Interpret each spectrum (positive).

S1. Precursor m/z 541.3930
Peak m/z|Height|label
117.0905|100|C6H13O2+
59.0496|87|C3H7O+
59.0466|18|
175.1325|18|C9H19O3+
115.0747|11|C6H11O2+
229.1407|5|
101.0954|5|C6H13O+
233.1736|5|C12H25O4+
99.0799|5|C6H11O+
57.0340|5|C3H5O+
353.1181|4|
457.1301|4|
205.1197|4|
237.0728|4|
What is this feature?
[M+H]+ of C27H56O10, probably PPG (9), CC(O)COC(C)COC(C)COC(C)COC(C)COC(C)COC(C)COC(C)COC(C)CO. It comes off at 7.8 min.
Candidates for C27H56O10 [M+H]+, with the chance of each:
  77% PPG (9), CC(O)COC(C)COC(C)COC(C)COC(C)COC(C)COC(C)COC(C)COC(C)CO
  23% something else

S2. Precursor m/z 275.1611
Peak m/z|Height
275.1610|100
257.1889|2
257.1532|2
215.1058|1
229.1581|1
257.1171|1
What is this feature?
Ion formula C15H24NaO3+; adduct and structure open. Another ion of the same compound would help confirm this. It comes off at 7.9 min.

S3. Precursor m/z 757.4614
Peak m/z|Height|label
757.4616|100|C42H65N2O10+ precursor
697.4400|75|C40H61N2O8+ (C2H4O2 lost)
679.4293|33|C40H59N2O7+ (C2H6O3 lost)
739.4508|27|C42H63N2O9+ (H2O lost)
673.8376|3|
363.7088|3|
617.6357|3|
671.6464|3|
226.2291|3|
88.9429|3|
184.0722|3|
425.8918|3|
513.5339|3|
180.1860|3|
Best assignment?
Likely formula C42H64N2O10 ([M+H]+, ion C42H65N2O10+). It comes off at 8.0 min.
Candidates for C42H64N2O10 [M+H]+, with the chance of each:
  5% CNCCNCC1(O)C2OC(=O)C=C2C2C(CC3(O)C2(C)CCC2C3(O)CC3CC(C(C)C4CCCC4)CCC4C(O)CCC2(C=O)C34OC(C)=O)C1O (in silico)
  3% CNCCNCC1(O)C2OC(=O)C=C2C2C(CC3(OC(C)=O)C2(C)CCC2C3(O)CC3CC(C(C)C4CCCC4)CCC4C(O)CCC2(C=O)C34O)C1O (in silico)
  3% CNCCNCC1(O)C2OC(=O)C=C2C2C(CC3(O)C2(C)CCC2C3(O)CC3CC(C(C)C4CCCC4)CCC4C(OC(C)=O)CCC2(C=O)C34O)C1O (in silico)
  89% something else

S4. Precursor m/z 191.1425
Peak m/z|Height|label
191.1425|100|C13H19O+ precursor
173.0958|3|
135.1165|2|C10H15+ (C3H4O lost)
145.1007|2|C11H13+ (C2H6O lost)
121.1009|2|C9H13+ (C4H6O lost)
173.1321|2|C13H17+ (H2O lost)
163.0752|2|
149.0959|2|C10H13O+ (C3H6 lost)
131.0850|1|C10H11+ (C3H8O lost)
163.1113|1|C11H15O+ (C2H4 lost)
107.0849|1|C8H11+ (C5H8O lost)
121.0646|1|C8H9O+ (C5H10 lost)
135.0804|1|C9H11O+ (C4H8 lost)
149.1321|1|C11H17+ (C2H2O lost)
Annotation?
Ion formula C13H19O+; adduct and structure open. It comes off at 8.1 min.

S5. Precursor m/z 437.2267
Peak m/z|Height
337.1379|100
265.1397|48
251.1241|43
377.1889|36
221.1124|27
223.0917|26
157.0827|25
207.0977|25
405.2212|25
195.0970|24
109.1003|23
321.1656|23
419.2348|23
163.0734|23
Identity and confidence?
Ion formula probably C18H39NaO8P+. This scan alone may not settle the call. It comes off at 8.1 min.

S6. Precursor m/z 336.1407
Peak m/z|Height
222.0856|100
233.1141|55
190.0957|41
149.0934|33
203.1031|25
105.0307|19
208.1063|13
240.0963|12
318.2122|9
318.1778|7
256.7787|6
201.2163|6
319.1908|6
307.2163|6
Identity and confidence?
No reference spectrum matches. Formula candidates: C15H23NNaO6+, score 0.11. It comes off at 8.1 min.

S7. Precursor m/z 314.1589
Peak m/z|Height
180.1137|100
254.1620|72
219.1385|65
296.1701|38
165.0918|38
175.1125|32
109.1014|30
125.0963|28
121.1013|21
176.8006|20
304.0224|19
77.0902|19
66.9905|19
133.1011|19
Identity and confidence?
Ion formula probably C15H24NO6+. It comes off at 8.1 min.

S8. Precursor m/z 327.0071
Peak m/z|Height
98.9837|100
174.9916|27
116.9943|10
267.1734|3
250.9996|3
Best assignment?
Ion formula probably C9H19Cl3O4P+. Likely class: Organic phosphoric acids and derivatives. It comes off at 8.2 min.
Candidates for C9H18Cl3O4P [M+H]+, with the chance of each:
  30% Tris(1-chloro-2-propyl)phosphate, CC(CCl)OP(=O)(OC(C)CCl)OC(C)CCl
  4% Tris(2-chloropropyl) phosphate, CC(Cl)COP(=O)(OCC(C)Cl)OCC(C)Cl
  66% something else

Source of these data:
Source given for the study: environmental samples
Acquired on: LTQ Orbitrap Elite
Material: sea spray aerosol on filter
Dataset: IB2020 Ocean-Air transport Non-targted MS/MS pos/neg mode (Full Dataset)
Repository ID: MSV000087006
